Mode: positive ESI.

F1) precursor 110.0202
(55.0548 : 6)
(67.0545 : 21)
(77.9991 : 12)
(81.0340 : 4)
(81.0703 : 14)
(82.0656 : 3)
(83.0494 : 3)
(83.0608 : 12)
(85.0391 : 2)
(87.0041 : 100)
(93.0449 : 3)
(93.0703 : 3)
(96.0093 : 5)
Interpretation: Reads as magnesium adduct ion (MgC2H4N3O+). This scan alone may not settle the call. Confidence 0.90. Eluted at 173 s.

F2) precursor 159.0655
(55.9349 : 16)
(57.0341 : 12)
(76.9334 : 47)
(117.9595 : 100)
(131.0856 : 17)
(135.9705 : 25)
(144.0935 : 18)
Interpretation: Reads as inorganic or metal-containing ion. Confidence 0.80. Eluted at 180 s.

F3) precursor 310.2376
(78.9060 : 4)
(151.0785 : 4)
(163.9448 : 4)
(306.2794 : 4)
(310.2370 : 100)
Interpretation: Ion formula probably C18H32NO3+. This scan alone may not settle the call. Eluted at 176 s.

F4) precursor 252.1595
(76.9506 : 3)
(206.1538 : 62) = C13H20NO+ (loss of CH2O2)
(213.2539 : 3)
(234.1490 : 39) = C14H20NO2+ (loss of H2O)
(252.1593 : 100) = C14H22NO3+ (precursor)
Interpretation: Likely formula C14H21NO3 ([M+H]+, ion C14H22NO3+). Confidence 0.75. Eluted at 184 s.
Structure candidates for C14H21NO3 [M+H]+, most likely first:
- CCN1C(=O)C2C3CC4C(OC1(C(C)C)C42)C3O: 7%
- 3-(acetamidomethyl)adamantane-1-carboxylic acid, CC(=O)NCC12CC3CC(C1)CC(C(=O)O)(C3)C2: 5%
- CC1(C(=O)O)CCC2C3CCCN3CC3OC32C1 (in silico): 3%
- not listed: 85%

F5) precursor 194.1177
(58.0656 : 18) = C3H8N+
(70.9421 : 2)
(71.9521 : 18)
(87.0202 : 1)
(107.0491 : 2)
(107.0855 : 1)
(111.9685 : 13)
(112.9785 : 6)
(129.9787 : 5)
(130.9888 : 4)
(135.0440 : 57) = C8H7O2+ (loss of C3H9N)
(136.0478 : 2)
(138.1271 : 2)
(166.1232 : 2) = C10H16NO+ (loss of CO)
(194.1175 : 100) = C11H16NO2+ (precursor)
Interpretation: Likely formula C11H16NO2 ([M]+, ion C11H16NO2+). Confidence 0.81. Eluted at 179 s.
Structure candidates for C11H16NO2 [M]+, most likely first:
- (4-carboxyphenyl)methyl-trimethylazanium, C[N+](C)(C)Cc1ccc(C(=O)O)cc1: 48%
- (3-carboxyphenyl)methyl-trimethylazanium, C[N+](C)(C)Cc1cccc(C(=O)O)c1: 3%
- not listed: 49%

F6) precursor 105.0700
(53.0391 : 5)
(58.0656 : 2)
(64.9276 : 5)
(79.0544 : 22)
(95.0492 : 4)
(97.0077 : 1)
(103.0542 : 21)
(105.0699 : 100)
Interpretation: Ion formula C8H9+; adduct and structure open. Eluted at 181 s.

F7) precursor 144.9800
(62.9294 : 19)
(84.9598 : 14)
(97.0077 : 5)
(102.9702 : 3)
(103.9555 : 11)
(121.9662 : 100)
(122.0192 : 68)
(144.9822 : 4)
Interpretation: Reads as inorganic or metal-containing ion. Confidence 0.80. Eluted at 187 s.

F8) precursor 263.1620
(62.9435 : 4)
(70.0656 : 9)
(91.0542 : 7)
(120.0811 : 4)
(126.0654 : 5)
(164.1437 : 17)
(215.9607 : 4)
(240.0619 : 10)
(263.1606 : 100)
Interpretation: Low-mass fragments fit 70.0656 C4H8N+. Eluted at 178 s.

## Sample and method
Organism or sample type: Rattus norvegicus
MS platform: Q Exactive
Material: cecum
Setting: site NY
Extract: 50% MeOH
Method: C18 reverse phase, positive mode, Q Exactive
Data set: CMI - SEED - Cecum Metabolomics
